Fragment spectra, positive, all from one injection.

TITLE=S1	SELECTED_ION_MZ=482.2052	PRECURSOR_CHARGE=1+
465.1799 999 [C20H35O8P2+ loss of NH3]
331.1300 539
433.1536 391 [C19H31O7P2+ loss of CH7NO]
175.0153 314 [C6H8O4P+]
117.0102 231
83.0497 230 [C5H7O+]
387.1929 222
377.0910 202
466.1833 155
181.0258 135 [C5H10O5P+]
147.0205 105 [C5H8O3P+]
409.1170 88 [C16H27O8P2+ loss of C4H11N]
275.0673 78
321.0282 67
369.1823 65 [C19H30O5P+]
332.1335 55
57.0707 53 [C4H9+]
231.0779 53 [C10H16O4P+]
434.1572 49
227.0465 47 [C10H12O4P+]
313.1193 46 [C15H22O5P+]
165.0310 42 [C5H10O4P+]
101.0601 38
147.1167 34
97.0053 33
71.0498 33
388.1966 27
149.0362 24
Tentative composition C20H38NO8P2+. Eluted at 0.9 min.

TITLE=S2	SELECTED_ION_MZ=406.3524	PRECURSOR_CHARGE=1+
406.3521 999 [C22H48NO5+ (precursor)]
300.2893 382 [C18H38NO2+]
344.3154 170 [C20H42NO3+ loss of C2H6O2]
70.0658 106 [C4H8N+]
256.2630 82 [C16H34NO+]
132.1019 65 [C6H14NO2+]
146.1174 62 [C7H16NO2+]
301.2926 62
86.0969 30 [C5H12N+]
88.0762 30 [C4H10NO+]
345.3188 28
212.2370 21 [C14H30N+]
84.0813 19 [C5H10N+]
71.0861 16 [C5H11+]
238.2526 16
114.0916 16 [C6H12NO+]
57.0707 16 [C4H9+]
72.0814 15
102.0917 14
89.0601 14
176.1279 13
257.2658 10
190.1438 9
388.3409 8
58.0658 8
Tentatively CCCCCCCCCCCCN(CCOCCO)CCOCCOCCO or a related isomer (C22H47NO5, [M+H]+). Likely class: Organonitrogen compounds. Eluted at 0.9 min.
Candidates for C22H47NO5 [M+H]+, with the chance of each: CCCCCCCCCCCCN(CCOCCO)CCOCCOCCO: 0.70 | CCCCCCCCCCCCN(CCO)CCOCCOCCOCCO: 0.03 | not listed: 0.27

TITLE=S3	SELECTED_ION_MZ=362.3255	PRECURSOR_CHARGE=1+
362.3257 999 [C20H44NO4+ (precursor)]
256.2629 311 [C16H34NO+]
300.2891 273 [C18H38NO2+ loss of C2H6O2]
88.0761 99 [C4H10NO+]
70.0658 98 [C4H8N+]
102.0917 61 [C5H12NO+]
146.1173 53 [C7H16NO2+]
132.1019 52 [C6H14NO2+]
301.2925 44
257.2663 39
344.3155 23 [C20H42NO3+ loss of H2O]
71.0861 20 [C5H11+]
57.0706 18 [C4H9+]
212.2370 16 [C14H30N+]
86.0968 13 [C5H12N+]
72.0814 12
84.0812 11
238.2524 9
85.1015 7
58.0659 7
Tentatively CCCCCCCCCCCCN(CCOCCO)CCOCCO or a related isomer (C20H43NO4, [M+H]+). Likely class: Organonitrogen compounds. Eluted at 0.9 min.
Candidates for C20H43NO4 [M+H]+, with the chance of each: CCCCCCCCCCCCN(CCOCCO)CCOCCO: 0.56 | not listed: 0.44

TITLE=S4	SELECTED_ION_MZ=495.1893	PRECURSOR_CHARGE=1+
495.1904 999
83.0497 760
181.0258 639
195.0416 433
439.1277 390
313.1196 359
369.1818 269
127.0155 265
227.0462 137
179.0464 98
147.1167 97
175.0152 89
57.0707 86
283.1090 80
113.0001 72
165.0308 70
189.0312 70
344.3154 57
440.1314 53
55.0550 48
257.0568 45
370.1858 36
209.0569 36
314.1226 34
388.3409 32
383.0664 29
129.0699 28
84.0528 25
Precursor loses C4H8 to 439.1277. Fragments with one fitting formula: 57.0707 C4H9+, 55.0550 C4H7+. Candidate ion formulas, none certain: C21H37O9P2+, score 0.22. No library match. Eluted at 0.9 min.

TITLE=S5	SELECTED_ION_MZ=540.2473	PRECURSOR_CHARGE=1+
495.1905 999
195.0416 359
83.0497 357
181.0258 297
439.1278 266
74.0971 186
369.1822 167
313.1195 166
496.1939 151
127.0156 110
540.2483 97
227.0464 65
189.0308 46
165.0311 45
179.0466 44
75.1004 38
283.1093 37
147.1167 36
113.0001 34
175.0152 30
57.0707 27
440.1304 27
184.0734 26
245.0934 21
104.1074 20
Precursor loses C2H7N to 495.1905. Fragments with one fitting formula: 74.0971 C4H12N+. No formula scored well. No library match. Eluted at 0.9 min.

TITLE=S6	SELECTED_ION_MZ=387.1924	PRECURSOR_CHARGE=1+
331.1301 999 [C17H19N2O5+ loss of C4H8]
175.0153 931
387.1928 396 [C21H27N2O5+ (precursor)]
83.0497 239 [C5H7O+]
275.0678 151 [C13H11N2O5+]
71.0498 131 [C4H7O+]
332.1338 121
231.0778 114 [C12H11N2O3+]
101.0601 95 [C5H9O2+]
57.0707 92 [C4H9+]
227.0466 49 [C12H7N2O3+]
176.0185 36
147.1168 23
181.0260 20
Tentative composition C21H27N2O5+. Eluted at 0.9 min.

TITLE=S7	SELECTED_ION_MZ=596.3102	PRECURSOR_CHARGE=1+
102.1282 999 [C6H16N+]
184.0733 529
104.1074 292 [C5H14NO+]
596.3113 180 [C26H53ClNNaO8P+ (precursor)]
86.0970 139 [C5H12N+]
60.0816 91 [C3H10N+]
125.0000 64
103.1314 35
132.1384 33
Tentative composition C26H53ClNNaO8P+. Another ion of the same compound would help confirm this. Eluted at 0.9 min.

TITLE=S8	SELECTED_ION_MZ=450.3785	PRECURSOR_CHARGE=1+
450.3787 999 [C24H52NO6+ (precursor)]
344.3159 310 [C20H42NO3+]
300.2896 265 [C18H38NO2+]
74.0971 122 [C4H12N+]
70.0658 107 [C4H8N+]
388.3417 82 [C22H46NO4+ loss of C2H6O2]
59.0612 72
409.1755 60
345.3181 49
256.2643 42 [C16H34NO+]
301.2924 39
86.0969 38 [C5H12N+]
132.1017 38 [C6H14NO2+]
377.0895 33
84.0813 31 [C5H10N+]
89.0603 29
114.0918 29 [C6H12NO+]
146.1174 29 [C7H16NO2+]
433.1528 29
57.0708 29 [C4H9+]
321.0284 23
190.1442 21 [C9H20NO3+]
389.3442 20
212.2372 20 [C14H30N+]
238.2534 20 [C16H32N+]
72.0815 20 [C4H10N+]
88.0764 19 [C4H10NO+]
176.1283 19 [C8H18NO3+]
Tentatively CCCCCCCCCCCCN(CCOCCOCCO)CCOCCOCCO or a related isomer (C24H51NO6, [M+H]+). Eluted at 0.9 min.
Candidates for C24H51NO6 [M+H]+, with the chance of each: CCCCCCCCCCCCN(CCOCCOCCO)CCOCCOCCO: 0.40 | CCCCCCCCCCCCN(CCOCCO)CCOCCOCCOCCO (in silico): 0.04 | not listed: 0.56

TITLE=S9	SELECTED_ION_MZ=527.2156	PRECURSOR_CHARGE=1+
127.0156 999 [C2H8O4P+]
227.0676 617 [C7H16O6P+]
189.0310 585 [C7H10O4P+]
527.2171 485 [C22H41O10P2+ (precursor)]
113.1076 415
83.0497 390 [C5H7O+]
401.2084 371 [C20H34O6P+]
245.0935 275 [C11H18O4P+]
88.1126 185
241.0620 166 [C11H14O4P+]
59.0612 138
71.0498 128 [C4H7O+]
111.0919 117
114.0665 115
179.0467 93 [C6H12O4P+]
96.0812 92
70.0659 88
197.0573 82 [C6H14O5P+]
101.0601 81 [C5H9O2+]
119.0858 67 [C9H11+]
57.0706 60 [C4H9+]
402.2119 47
112.0955 30
104.1074 28
184.0734 28
113.0002 26
89.0601 24
190.0344 22
Likely formula C22H40O10P2 ([M+H]+, ion C22H41O10P2+). Eluted at 0.9 min.
Candidates for C22H40O10P2 [M+H]+, with the chance of each: COP(=O)(OC)OCC(CO)(CO)COP(=O)(OC)Oc1ccc(C(C)(C)C)cc1C(C)(C)C (in silico): 0.13 | COP(=O)(OC)OCC(CO)(CO)COP(=O)(OC)Oc1c(C(C)(C)C)cccc1C(C)(C)C (in silico): 0.04 | not listed: 0.83

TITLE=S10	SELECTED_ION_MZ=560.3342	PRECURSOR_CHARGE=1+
184.0732 999
104.1074 505 [C5H14NO+]
86.0970 278 [C5H12N+]
560.3342 261 [C28H51NO8P+ (precursor)]
88.1126 207 [C5H14N+]
124.9999 127 [C2H6O4P+]
60.0816 75 [C3H10N+]
542.3242 74 [C28H49NO7P+ loss of H2O]
59.0612 45
185.0766 30
Likely formula C28H50NO8P ([M+H]+, ion C28H51NO8P+). Likely class: Glycerophospholipids. Eluted at 0.9 min.

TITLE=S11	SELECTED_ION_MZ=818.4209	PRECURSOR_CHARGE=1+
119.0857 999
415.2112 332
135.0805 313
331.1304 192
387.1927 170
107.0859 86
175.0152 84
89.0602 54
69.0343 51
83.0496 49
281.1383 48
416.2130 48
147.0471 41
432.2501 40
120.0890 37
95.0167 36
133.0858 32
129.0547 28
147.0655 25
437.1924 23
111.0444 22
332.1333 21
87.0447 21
Fragments with one fitting formula: 119.0857 C9H11+, 107.0859 C8H11+, 89.0602 C4H9O2+. No formula scored well. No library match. Eluted at 0.9 min.

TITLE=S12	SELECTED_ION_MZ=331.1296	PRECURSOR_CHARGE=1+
175.0153 999
331.1301 782 [C12H24N2NaO5S+ (precursor)]
95.0861 311 [C7H11+]
81.0705 298 [C6H9+]
99.0445 298 [C5H7O2+]
295.2260 287
71.0498 277 [C4H7O+]
83.0498 269 [C5H7O+]
67.0550 253 [C5H7+]
93.0703 225 [C7H9+]
277.2164 225
101.0601 218 [C5H9O2+]
57.0707 194 [C4H9+]
131.0857 180 [C10H11+]
69.0706 177 [C5H9+]
71.0862 174 [C5H11+]
117.0700 167 [C9H9+]
79.0549 157 [C6H7+]
59.0612 155 [C2H7N2+]
109.1016 151 [C8H13+]
107.0858 150 [C8H11+]
299.2002 148
91.0545 146 [C7H7+]
121.1013 136 [C9H13+]
187.1479 130
275.0674 117 [C8H16N2NaO5S+ loss of C4H8]
105.0702 112 [C8H9+]
83.0859 107 [C6H11+]
Tentative composition C12H24N2NaO5S+. The call may need more than this one scan. Eluted at 0.9 min.

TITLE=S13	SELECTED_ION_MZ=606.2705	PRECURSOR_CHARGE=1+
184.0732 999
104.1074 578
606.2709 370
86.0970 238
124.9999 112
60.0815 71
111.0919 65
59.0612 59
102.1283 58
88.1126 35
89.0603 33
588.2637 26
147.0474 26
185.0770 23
Fragments with one fitting formula: 111.0919 C6H11N2+, 104.1074 C5H14NO+, 102.1283 C6H16N+, 86.0970 C5H12N+, 60.0815 C3H10N+, 59.0612 C2H7N2+. Often a marker: 104.1074 (choline); isomers are possible. No formula scored well. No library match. Eluted at 1.0 min.

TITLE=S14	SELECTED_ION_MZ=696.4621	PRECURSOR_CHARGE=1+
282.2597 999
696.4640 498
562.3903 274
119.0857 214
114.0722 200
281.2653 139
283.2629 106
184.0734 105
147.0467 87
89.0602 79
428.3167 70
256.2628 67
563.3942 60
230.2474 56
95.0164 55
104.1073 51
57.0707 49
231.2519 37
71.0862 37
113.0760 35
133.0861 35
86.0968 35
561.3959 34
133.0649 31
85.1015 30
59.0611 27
Fragments with one fitting formula: 119.0857 C9H11+, 104.1073 C5H14NO+, 89.0602 C4H9O2+. No formula scored well. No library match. Eluted at 1.0 min.

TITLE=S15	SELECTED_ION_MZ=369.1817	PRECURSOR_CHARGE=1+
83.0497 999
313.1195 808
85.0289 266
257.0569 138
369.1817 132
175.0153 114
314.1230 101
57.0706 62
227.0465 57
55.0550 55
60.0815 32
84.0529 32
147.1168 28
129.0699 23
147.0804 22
Precursor loses C4H8 to 313.1195. Candidate ion formulas, none certain: C19H30O5P+, score 0.54; C21H25N2O4+, score 0.16. If right, neutral C19H29O5P, [M+H]+. Under C19H30O5P+: assigned ions: 313.1195 C15H22O5P+, 257.0569 C11H14O5P+, 227.0465 C10H12O4P+, 175.0153 C6H8O4P+, 85.0289 C4H5O2+, 83.0497 C5H7O+, 57.0706 C4H9+, 55.0550 C4H7+. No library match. Eluted at 1.0 min.

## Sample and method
Sample origin: Homo sapiens
Study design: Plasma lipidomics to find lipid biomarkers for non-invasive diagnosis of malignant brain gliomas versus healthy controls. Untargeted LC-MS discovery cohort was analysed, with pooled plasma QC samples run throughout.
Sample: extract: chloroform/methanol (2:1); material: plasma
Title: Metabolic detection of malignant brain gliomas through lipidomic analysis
